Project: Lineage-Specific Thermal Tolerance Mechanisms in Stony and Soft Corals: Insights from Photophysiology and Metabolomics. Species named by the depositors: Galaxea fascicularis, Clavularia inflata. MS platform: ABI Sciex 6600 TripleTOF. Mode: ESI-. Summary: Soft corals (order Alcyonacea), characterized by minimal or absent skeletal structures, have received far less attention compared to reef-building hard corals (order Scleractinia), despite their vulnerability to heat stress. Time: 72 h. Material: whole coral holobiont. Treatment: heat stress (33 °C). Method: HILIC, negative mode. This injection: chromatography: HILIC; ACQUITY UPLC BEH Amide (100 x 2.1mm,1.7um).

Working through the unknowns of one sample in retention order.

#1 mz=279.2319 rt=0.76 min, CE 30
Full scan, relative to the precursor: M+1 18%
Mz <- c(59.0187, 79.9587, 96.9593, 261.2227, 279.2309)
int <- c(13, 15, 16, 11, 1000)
Best ion formula, uncertain: C18H31O2-. Possibly formed in the source.

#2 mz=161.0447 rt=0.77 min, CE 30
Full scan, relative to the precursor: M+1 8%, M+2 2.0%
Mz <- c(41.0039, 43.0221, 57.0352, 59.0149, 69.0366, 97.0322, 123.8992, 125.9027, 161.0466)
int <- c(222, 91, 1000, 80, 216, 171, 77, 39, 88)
C6H9O5-; most likely C6H10O5 as [M-H]-. No structure assigned. Confidence 0.89.
Candidates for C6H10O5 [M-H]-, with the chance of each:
- 5,6-dihydroxy-2-oxohexanoic acid, O=C(O)C(=O)CCC(O)CO: 0.07
- 1,6-anhydro-b-glucose, OC1C2COC(O2)C(O)C1O: 0.04
- 3-hydroxy-5-(hydroxymethyl)oxolane-3-carboxylic acid, O=C(O)C1(O)COC(CO)C1: 0.03
- other: 0.86
Assigned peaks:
- 41.0039 = C2HO- loss of C4H8O4
- 57.0352 = C3H5O- loss of C3H4O4
- 59.0149 = C2H3O2- loss of C4H6O3
- 161.0466 = C6H9O5- precursor

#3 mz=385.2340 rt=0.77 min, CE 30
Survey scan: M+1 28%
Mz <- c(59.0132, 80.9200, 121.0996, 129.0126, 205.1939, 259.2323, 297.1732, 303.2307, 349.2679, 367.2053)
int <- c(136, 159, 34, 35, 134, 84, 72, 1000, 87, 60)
C22H34NaO4-; most likely C22H36O4 as [M+Na-2H]-. No structure assigned. Another ion of the same compound would help confirm this. Confidence 0.89.
Assigned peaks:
- 59.0132 = C2H3O2-

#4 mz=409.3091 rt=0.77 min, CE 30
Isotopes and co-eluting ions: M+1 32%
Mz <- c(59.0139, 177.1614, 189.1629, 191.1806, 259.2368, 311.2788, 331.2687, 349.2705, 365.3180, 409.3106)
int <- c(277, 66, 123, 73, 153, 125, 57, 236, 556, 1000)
Best ion formula, uncertain: C28H41O2-. A better scan would help confirm this.

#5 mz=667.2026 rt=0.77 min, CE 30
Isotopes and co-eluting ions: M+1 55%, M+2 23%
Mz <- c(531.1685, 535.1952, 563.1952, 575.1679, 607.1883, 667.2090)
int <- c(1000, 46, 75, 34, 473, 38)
Best ion formula, uncertain: C34H35O14-. Confidence 0.57.
Candidates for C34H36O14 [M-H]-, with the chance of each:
- COC(=O)c1c(O)c2c(c(-c3c4c(c(O)c5c(OC)cc(OC)cc35)COC(C)C4O)c1C=C(OC)C(=O)O)C(OC(C)=O)C(C)OC2: 0.07
- Dongtinganthracene A, COC(=O)c1c(O)c2c(c(-c3c4c(c(O)c5c(OC)cc(OC)cc35)COC(C)C4OC(C)=O)c1C=C(OC)C(=O)O)C(O)C(C)OC2: 0.04
- other: 0.89
Assigned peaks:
- 535.1952 = C30H31O9- loss of C4H4O5
- 563.1952 = C31H31O10- loss of C3H4O4
- 667.2090 = C34H35O14- precursor

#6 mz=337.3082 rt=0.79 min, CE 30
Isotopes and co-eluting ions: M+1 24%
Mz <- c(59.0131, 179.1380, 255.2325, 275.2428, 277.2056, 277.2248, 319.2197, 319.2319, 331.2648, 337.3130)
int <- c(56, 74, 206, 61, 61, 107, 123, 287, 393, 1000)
Best ion formula, uncertain: C22H41O2-. A better scan would help confirm this.

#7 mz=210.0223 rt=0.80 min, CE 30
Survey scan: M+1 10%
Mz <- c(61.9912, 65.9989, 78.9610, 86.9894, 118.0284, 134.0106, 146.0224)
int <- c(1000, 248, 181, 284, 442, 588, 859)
Best ion formula, uncertain: C9H8NO3S-. A better scan would help confirm this. Some main peaks are unassigned, so the spectrum may be mixed.

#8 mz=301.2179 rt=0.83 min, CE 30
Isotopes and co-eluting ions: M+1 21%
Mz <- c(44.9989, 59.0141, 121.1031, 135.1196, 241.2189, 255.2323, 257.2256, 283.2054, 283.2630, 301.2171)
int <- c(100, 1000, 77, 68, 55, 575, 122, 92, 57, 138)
A weak lead: FA 20:5, C20H30O2, [M-H]-. Confidence 0.56.
Assigned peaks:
- 44.9989 = CHO2-
- 59.0141 = C2H3O2-
- 121.1031 = C9H13- loss of C11H16O2
- 257.2256 = C19H29- loss of CO2
- 283.2054 = C20H27O- loss of H2O
- 301.2171 = C20H29O2- precursor

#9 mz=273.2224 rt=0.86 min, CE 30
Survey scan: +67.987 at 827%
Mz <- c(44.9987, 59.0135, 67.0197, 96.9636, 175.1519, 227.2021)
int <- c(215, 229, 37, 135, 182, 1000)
Best ion formula, uncertain: C19H29O-. Possibly formed in the source. Some main peaks are unassigned, so the spectrum may be mixed.

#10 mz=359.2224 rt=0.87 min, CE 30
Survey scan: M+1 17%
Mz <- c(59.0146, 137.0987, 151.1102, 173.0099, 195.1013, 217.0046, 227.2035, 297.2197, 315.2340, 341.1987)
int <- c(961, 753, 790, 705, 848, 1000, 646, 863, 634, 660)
Best ion formula, uncertain: C22H31O4-.

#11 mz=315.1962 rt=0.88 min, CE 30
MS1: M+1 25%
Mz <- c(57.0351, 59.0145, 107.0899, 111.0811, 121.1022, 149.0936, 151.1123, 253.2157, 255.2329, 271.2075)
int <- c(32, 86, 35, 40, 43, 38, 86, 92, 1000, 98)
Best ion formula, uncertain: C20H27O3-. A better scan would help confirm this. Some main peaks are unassigned, so the spectrum may be mixed.

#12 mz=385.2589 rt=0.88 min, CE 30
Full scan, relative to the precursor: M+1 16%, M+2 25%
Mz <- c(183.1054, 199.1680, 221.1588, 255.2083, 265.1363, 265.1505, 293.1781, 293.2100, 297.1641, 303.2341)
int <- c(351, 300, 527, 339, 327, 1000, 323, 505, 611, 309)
Best ion formula, uncertain: C21H37O6-. Some main peaks are unassigned, so the spectrum may be mixed.

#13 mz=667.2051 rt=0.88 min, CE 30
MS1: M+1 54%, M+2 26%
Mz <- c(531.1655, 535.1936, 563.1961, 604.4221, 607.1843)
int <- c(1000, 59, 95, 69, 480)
Best ion formula, uncertain: C34H35O14-. Confidence 0.57.
Assigned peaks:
- 531.1655 = C30H27O9- loss of C4H8O5
- 535.1936 = C30H31O9- loss of C4H4O5
- 563.1961 = C31H31O10- loss of C3H4O4
- 607.1843 = C32H31O12- loss of C2H4O2

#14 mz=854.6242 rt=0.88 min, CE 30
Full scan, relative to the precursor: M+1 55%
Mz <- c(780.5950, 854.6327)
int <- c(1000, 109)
A weak lead: PC O-38:4, C46H86NO7P, [M+CH3COO]-. Confidence 0.57.

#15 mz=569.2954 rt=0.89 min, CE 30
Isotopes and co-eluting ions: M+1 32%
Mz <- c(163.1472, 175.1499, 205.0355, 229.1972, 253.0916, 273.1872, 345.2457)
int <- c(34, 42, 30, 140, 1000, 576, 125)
A weak lead: MGMG 18:5, C27H42O9, [M+CH3COO]-. Confidence 0.57.
Assigned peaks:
- 175.1499 = C13H19-
- 229.1972 = C17H25-
- 253.0916 = C9H17O8-
- 273.1872 = C18H25O2-
- 345.2457 = C22H33O3-
